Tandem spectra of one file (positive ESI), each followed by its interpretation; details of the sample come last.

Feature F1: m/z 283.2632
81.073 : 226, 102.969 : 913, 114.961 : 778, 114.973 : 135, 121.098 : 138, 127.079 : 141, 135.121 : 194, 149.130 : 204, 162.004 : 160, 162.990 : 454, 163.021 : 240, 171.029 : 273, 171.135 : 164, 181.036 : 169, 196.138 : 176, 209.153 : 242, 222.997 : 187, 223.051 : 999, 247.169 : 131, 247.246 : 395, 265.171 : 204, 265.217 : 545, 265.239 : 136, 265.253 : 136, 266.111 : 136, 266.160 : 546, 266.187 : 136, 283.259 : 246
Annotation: Ion formula probably C18H35O2+. It comes off at 1.0 min.

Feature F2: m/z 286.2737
69.072 : 54, 71.092 : 25, 95.088 : 31, 109.101 : 58 "C8H13+", 121.103 : 65, 123.117 : 99 "C9H15+", 127.110 : 37, 135.118 : 47, 137.134 : 53, 149.137 : 47, 163.145 : 29, 171.109 : 27, 177.164 : 40, 191.183 : 98, 205.190 : 20, 223.208 : 32, 233.227 : 135 "C17H29+ loss of 2 H2O + NH3", 251.201 : 147, 269.211 : 209, 269.248 : 999 "C17H33O2+ loss of NH3", 286.271 : 75
Annotation: Ion formula probably C17H36NO2+. Another ion of the same compound would help confirm this. Confidence 0.74. It comes off at 1.0 min.

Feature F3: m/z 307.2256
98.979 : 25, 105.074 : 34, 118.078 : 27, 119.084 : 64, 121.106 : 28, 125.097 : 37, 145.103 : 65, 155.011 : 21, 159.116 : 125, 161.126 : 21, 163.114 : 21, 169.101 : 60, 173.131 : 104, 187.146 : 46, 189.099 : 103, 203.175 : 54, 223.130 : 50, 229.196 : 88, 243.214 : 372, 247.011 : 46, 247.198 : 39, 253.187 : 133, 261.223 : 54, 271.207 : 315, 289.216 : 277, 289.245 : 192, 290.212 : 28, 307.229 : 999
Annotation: Ion formula probably C19H31O3+. It comes off at 1.0 min.

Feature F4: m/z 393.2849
119.086 : 50 "C9H11+", 253.165 : 24, 275.083 : 140, 292.205 : 25, 293.185 : 27, 302.187 : 61, 375.158 : 20, 376.259 : 999 "C21H34N3O3+ loss of NH3"
Annotation: [M+NH4]+ of C21H33N3O3; a weak lead is CC(C)(C)C(=O)Nc1cc(NC(=O)C(C)(C)C)cc(NC(=O)C(C)(C)C)c1 or something close to it. Confidence 0.51. It comes off at 1.0 min.
Candidates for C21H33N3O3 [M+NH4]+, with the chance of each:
  CC(C)(C)C(=O)Nc1cc(NC(=O)C(C)(C)C)cc(NC(=O)C(C)(C)C)c1, p=0.37
  N-[3,5-bis(2-methylbutanoylamino)phenyl]-2-methylbutanamide, CCC(C)C(=O)Nc1cc(NC(=O)C(C)CC)cc(NC(=O)C(C)CC)c1, p=0.05
  none of these, p=0.58

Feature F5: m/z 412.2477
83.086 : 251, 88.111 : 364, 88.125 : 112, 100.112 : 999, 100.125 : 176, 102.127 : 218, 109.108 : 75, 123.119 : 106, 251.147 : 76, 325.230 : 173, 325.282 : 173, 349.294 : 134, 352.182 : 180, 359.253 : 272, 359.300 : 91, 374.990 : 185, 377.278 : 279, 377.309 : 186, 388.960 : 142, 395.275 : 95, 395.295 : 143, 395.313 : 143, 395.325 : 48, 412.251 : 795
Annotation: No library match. Formula: undetermined. Small ions: 102.127 C6H16N+, 100.112 C6H14N+, 83.086 C6H11+. It comes off at 1.0 min.

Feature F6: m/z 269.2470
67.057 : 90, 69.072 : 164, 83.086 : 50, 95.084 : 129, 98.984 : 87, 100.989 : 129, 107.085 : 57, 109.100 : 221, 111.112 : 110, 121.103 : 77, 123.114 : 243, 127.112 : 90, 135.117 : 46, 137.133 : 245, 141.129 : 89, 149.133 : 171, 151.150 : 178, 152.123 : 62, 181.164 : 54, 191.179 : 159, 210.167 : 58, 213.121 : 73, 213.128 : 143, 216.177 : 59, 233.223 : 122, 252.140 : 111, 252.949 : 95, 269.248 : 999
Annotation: Ion formula probably C17H33O2+. It comes off at 1.1 min.

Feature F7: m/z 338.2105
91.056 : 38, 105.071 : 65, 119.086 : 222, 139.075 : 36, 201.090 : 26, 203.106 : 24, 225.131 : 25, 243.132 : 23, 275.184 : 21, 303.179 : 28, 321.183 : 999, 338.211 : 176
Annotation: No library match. Formula: undetermined. Small ions: 119.086 C9H11+, 105.071 C8H9+. It comes off at 1.1 min.

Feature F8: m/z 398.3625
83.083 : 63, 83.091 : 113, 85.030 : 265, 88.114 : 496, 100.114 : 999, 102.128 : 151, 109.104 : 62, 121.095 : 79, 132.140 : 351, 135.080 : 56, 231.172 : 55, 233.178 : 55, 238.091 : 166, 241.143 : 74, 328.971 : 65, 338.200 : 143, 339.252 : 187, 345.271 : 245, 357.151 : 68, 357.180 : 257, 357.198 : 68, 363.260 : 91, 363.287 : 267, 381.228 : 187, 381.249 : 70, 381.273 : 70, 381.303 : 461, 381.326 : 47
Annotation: Ion formula probably C24H48NO3+. A better scan would help confirm this. It comes off at 1.1 min.

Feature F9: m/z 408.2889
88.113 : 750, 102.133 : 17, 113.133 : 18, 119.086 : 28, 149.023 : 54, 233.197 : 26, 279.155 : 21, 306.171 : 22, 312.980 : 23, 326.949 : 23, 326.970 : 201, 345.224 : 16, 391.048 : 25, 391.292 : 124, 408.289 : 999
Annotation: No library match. Ranked ion formulas (unconfirmed): C27H38NO2+, score 0.25. Small ions: 88.113 C5H14N+. It comes off at 1.1 min.

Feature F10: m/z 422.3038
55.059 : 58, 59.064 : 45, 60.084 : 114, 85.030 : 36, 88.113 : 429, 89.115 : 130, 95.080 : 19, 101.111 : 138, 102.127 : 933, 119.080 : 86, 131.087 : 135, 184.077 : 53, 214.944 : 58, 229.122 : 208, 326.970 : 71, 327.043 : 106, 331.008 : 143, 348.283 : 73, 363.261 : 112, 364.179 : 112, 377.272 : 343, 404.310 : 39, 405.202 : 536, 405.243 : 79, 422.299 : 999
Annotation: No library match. Formula: undetermined. Small ions: 102.127 C6H16N+, 88.113 C5H14N+. It comes off at 1.1 min.

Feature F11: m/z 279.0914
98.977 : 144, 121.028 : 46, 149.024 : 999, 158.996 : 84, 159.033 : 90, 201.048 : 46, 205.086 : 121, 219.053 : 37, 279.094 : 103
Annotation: Composition C18H16OP+; not identified further. Some main peaks are unassigned, so the spectrum may be mixed. It comes off at 1.1 min.

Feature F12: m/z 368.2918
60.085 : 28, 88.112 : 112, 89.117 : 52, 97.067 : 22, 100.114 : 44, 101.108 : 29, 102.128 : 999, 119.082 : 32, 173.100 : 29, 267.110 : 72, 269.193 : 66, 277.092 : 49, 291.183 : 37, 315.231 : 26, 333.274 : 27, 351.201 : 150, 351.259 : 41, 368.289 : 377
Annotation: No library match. Formula: undetermined. Small ions: 102.128 C6H16N+, 88.112 C5H14N+. It comes off at 1.1 min.

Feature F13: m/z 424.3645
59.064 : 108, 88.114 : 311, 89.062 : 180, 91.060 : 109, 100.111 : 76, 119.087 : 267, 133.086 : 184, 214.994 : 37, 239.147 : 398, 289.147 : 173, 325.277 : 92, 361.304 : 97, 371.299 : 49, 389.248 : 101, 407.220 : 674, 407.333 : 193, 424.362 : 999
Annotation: Ion formula probably C22H50NO6+. It comes off at 1.1 min.

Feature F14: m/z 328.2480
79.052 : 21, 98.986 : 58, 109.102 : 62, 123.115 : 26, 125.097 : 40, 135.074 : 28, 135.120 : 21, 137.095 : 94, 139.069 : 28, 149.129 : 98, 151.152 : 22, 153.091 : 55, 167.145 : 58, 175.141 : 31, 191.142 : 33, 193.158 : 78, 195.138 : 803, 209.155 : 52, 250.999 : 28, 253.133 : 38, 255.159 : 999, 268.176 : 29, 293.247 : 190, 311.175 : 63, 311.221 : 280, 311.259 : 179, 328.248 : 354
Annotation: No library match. Ranked ion formulas (unconfirmed): C18H34NO4+, score 0.88. If C18H34NO4+: fragment formulas: 311.221 C18H31O4+, 255.159 C14H23O4+, 209.155 C13H21O2+, 195.138 C12H19O2+, 153.091 C9H13O2+, 109.102 C8H13+. It comes off at 1.1 min.

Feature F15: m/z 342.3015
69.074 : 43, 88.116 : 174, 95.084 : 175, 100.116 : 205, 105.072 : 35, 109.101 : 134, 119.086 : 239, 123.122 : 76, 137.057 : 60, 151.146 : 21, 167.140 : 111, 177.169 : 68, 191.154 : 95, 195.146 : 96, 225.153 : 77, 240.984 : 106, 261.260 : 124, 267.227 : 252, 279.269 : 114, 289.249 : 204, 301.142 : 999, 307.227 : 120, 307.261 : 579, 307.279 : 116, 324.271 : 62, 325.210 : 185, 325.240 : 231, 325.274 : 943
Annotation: Ion formula probably C20H40NO3+. It comes off at 1.1 min.

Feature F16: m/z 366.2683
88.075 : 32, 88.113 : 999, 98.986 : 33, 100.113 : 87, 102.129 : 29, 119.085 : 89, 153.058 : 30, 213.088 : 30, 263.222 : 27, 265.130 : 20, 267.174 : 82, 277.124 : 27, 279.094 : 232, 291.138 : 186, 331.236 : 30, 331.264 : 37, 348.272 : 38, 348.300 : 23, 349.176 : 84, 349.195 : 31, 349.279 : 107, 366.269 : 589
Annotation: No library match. Formula: undetermined. Small ions: 119.085 C9H11+, 100.113 C6H14N+, 88.113 C5H14N+. It comes off at 1.2 min.

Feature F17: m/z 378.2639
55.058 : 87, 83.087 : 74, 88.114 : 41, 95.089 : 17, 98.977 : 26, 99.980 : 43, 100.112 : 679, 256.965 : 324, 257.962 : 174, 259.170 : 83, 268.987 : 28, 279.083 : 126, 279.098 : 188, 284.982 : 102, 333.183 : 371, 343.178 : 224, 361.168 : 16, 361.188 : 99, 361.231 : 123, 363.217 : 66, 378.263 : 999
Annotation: Ion formula probably C22H36NO4+. A better scan would help confirm this. It comes off at 1.2 min.

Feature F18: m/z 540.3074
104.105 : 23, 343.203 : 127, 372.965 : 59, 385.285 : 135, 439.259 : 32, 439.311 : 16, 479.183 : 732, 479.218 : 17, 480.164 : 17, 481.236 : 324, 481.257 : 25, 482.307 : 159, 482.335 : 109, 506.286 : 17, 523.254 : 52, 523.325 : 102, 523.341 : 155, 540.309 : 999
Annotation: Ion formula probably C26H48NNaO7P+. A better scan would help confirm this. It comes off at 1.2 min.

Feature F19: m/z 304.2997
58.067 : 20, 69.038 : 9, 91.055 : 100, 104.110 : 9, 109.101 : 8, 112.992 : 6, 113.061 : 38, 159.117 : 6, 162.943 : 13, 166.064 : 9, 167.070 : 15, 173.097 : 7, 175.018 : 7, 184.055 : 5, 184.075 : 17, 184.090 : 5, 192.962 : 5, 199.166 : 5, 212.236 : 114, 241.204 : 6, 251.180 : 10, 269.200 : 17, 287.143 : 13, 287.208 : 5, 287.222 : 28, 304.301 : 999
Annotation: Composition C21H38N+; not identified further. A better scan would help confirm this. It comes off at 1.2 min.

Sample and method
Organism or sample type: Mus musculus
Genotype: db/db
Health: diabetic
Enos background: +/+
Material: plasma
Study: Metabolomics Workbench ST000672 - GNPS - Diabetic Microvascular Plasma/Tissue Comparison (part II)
